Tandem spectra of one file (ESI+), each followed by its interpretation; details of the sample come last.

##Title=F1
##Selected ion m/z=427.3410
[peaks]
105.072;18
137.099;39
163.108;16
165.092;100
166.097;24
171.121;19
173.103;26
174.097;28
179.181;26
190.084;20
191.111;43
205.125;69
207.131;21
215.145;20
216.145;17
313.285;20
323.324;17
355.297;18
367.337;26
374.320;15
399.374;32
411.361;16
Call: Low-mass fragments fit 173.103 C6H13N4O2+, 165.092 C10H13O2+, 163.108 C6H15N2O3+. RT 8.1 min.

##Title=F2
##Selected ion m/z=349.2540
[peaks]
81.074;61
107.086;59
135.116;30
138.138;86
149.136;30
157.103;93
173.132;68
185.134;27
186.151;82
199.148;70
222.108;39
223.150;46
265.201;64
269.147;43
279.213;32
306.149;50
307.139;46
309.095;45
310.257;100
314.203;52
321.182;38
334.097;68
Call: Low-mass fragments fit 173.132 C13H17+, 107.086 C8H11+. RT 8.2 min.

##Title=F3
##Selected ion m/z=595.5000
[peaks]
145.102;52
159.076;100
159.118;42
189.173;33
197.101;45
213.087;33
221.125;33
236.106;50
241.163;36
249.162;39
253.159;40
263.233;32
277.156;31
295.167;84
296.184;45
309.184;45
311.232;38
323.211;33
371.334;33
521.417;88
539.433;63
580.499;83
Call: Low-mass fragments fit 159.118 C12H15+, 145.102 C11H13+. RT 8.2 min.

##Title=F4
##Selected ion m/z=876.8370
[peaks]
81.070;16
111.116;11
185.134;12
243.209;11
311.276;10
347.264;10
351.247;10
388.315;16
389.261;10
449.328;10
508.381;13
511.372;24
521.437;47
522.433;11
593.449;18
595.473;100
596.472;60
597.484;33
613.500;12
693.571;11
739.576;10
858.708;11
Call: Low-mass fragments fit 81.070 C6H9+. RT 8.3 min.

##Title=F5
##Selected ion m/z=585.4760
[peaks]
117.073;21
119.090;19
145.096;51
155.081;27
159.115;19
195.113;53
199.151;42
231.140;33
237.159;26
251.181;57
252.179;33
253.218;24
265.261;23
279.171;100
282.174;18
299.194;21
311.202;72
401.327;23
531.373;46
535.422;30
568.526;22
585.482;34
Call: Unassigned. RT 8.3 min.

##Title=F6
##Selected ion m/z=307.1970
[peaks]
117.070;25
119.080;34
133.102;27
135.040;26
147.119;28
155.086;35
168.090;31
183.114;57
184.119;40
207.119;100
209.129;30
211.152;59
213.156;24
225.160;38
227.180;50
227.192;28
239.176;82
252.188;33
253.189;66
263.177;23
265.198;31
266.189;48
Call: No confident match or formula. RT 8.3 min.

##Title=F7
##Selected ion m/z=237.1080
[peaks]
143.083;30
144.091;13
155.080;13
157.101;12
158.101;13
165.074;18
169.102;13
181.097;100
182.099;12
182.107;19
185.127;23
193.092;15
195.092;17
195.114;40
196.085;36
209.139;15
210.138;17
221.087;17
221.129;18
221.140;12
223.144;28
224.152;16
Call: Unknown. RT 8.3 min.

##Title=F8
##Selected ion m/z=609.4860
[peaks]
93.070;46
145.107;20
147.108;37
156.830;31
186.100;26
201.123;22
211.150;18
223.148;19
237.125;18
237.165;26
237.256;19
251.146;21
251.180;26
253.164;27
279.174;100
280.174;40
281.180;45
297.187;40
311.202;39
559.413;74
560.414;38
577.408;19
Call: Low-mass fragments fit 93.070 C7H9+. RT 8.4 min.

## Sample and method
Mass spectrometer: Xevo TQ MS
Study design: Pure cultures of the hyperparasitic fungus Lecanicillium psalliotae were grown on different solid substrates (oats, brown rice, white rice, coffee) to compare their metabolite profiles. Runs include blanks and a pooled QC.
Run details: run type: blank
Data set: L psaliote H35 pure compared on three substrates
